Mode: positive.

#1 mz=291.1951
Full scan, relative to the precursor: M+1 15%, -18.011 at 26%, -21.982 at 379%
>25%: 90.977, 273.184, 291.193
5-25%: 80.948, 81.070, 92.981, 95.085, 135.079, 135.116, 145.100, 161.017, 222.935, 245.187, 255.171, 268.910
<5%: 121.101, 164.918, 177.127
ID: Small ions: 95.085 C7H11+, 81.070 C6H9+. Eluted at 299 s. CE 25.

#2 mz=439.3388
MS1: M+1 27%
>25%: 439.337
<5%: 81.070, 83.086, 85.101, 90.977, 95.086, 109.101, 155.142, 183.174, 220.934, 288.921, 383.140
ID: Small ions: 109.101 C8H13+, 95.086 C7H11+, 85.101 C6H13+, 83.086 C6H11+, 81.070 C6H9+. Eluted at 299 s. CE 25.

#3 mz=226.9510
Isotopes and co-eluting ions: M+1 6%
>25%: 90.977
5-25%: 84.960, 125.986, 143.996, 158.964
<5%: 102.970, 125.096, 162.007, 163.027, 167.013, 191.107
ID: Reads as inorganic or metal-containing ion. Eluted at 300 s. CE 25.

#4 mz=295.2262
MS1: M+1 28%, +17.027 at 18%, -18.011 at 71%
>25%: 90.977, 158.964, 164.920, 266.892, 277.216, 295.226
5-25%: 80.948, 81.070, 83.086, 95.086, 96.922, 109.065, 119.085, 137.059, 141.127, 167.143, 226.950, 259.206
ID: Ion C18H31O3+, likely [M+H]+ of C18H30O3; structure open. Some main peaks are unassigned, so the spectrum may be mixed. Eluted at 300 s. CE 25.

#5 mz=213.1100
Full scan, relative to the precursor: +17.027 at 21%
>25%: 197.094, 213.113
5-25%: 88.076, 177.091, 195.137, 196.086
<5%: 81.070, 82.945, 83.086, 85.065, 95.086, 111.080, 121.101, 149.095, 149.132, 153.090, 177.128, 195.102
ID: Small ions: 121.101 C9H13+, 88.076 C4H10NO+, 85.065 C5H9O+, 83.086 C6H11+. Eluted at 301 s. CE 25.

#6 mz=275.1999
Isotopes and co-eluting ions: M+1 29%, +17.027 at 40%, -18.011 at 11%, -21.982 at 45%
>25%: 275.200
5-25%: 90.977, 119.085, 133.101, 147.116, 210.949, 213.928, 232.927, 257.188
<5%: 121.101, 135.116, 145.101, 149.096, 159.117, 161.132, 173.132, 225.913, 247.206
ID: The ion is C18H27O2+. Eluted at 301 s. CE 25.
Peak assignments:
- 275.200 = precursor
- 247.206 = C17H27O+
- 173.132 = C13H17+
- 161.132 = C12H17+
- 159.117 = C12H15+
- 149.096 = C10H13O+
- 147.116 = C11H15+
- 145.101 = C11H13+
- 135.116 = C10H15+
- 133.101 = C10H13+
- 121.101 = C9H13+
- 119.085 = C9H11+

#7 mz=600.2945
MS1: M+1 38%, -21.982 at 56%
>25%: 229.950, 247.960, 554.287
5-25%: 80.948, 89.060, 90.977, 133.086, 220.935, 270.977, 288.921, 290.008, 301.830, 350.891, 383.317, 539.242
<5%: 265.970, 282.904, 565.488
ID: Small ions: 133.086 C6H13O3+, 89.060 C4H9O2+. Eluted at 301 s. CE 25.

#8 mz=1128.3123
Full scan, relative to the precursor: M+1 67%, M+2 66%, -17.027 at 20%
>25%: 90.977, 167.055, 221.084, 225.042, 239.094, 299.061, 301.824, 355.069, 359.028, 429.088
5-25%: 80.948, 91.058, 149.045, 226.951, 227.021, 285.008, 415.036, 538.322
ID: Reads as siloxane background ion. Eluted at 301 s. CE 25.

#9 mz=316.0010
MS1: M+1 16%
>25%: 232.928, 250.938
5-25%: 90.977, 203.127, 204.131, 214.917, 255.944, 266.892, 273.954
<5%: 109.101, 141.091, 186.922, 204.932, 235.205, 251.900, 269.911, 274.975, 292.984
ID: Reads as inorganic or metal-containing ion. Eluted at 302 s. CE 25.

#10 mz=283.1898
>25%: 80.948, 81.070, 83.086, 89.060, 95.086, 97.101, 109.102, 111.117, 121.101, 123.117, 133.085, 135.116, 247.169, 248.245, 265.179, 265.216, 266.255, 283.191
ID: Best ion formula, uncertain: C16H27O4+. The spectrum may be mixed. Eluted at 302 s. CE 25.
Peak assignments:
- 283.191 = precursor
- 265.179 = C16H25O3+
- 247.169 = C16H23O2+
- 135.116 = C10H15+
- 123.117 = C9H15+
- 121.101 = C9H13+
- 111.117 = C8H15+
- 109.102 = C8H13+
- 97.101 = C7H13+
- 95.086 = C7H11+
- 83.086 = C6H11+
- 81.070 = C6H9+

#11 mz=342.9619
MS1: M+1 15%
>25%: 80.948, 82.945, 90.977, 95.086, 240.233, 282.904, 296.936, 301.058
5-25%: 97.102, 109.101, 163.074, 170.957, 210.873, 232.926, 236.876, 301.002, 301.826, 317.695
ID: Reads as inorganic or metal-containing ion. Eluted at 302 s. CE 25.

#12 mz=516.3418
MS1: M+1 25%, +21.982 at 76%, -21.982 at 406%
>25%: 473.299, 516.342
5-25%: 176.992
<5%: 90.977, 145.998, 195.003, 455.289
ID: Likely the lipid LPE O-20:1 (C25H52NO6P, [M+Na]+). Eluted at 303 s. CE 25.
Peak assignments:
- 516.342 = precursor
- 473.299 = C23H47NaO6P+
- 176.992 = C3H7NaO5P+

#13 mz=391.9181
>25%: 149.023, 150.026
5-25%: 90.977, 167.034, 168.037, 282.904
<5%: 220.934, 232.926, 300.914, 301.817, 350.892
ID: Reads as inorganic or metal-containing ion. This scan alone may not settle the call. The spectrum may be mixed. Eluted at 303 s. CE 25.

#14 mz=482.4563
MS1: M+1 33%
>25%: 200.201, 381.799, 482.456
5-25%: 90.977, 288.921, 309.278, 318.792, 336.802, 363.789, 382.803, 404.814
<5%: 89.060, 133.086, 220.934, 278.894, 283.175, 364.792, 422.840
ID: Small ions: 133.086 C6H13O3+, 89.060 C4H9O2+. Eluted at 305 s. CE 25.

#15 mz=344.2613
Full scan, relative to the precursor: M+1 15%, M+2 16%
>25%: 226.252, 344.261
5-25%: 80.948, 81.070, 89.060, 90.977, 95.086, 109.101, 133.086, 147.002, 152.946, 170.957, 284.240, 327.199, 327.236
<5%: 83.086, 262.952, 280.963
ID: Precursor loses NH3 to 327.236, C2H4O2 to 284.240. Small ions: 133.086 C6H13O3+, 109.101 C8H13+, 95.086 C7H11+, 89.060 C4H9O2+, 83.086 C6H11+, 81.070 C6H9+. Often a marker: 133.086 (polyethylene glycol unit), 89.060 (polyethylene glycol unit); isomers are possible. Eluted at 308 s. CE 25.

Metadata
Organism: Homo sapiens
MS platform: ABI Sciex 6600 TripleTOF
Study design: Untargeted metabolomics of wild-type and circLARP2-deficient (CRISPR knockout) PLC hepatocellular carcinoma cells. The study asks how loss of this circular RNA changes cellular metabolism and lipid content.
Material: Cultured cells
Genotype: circLARP2 knockout
Strain: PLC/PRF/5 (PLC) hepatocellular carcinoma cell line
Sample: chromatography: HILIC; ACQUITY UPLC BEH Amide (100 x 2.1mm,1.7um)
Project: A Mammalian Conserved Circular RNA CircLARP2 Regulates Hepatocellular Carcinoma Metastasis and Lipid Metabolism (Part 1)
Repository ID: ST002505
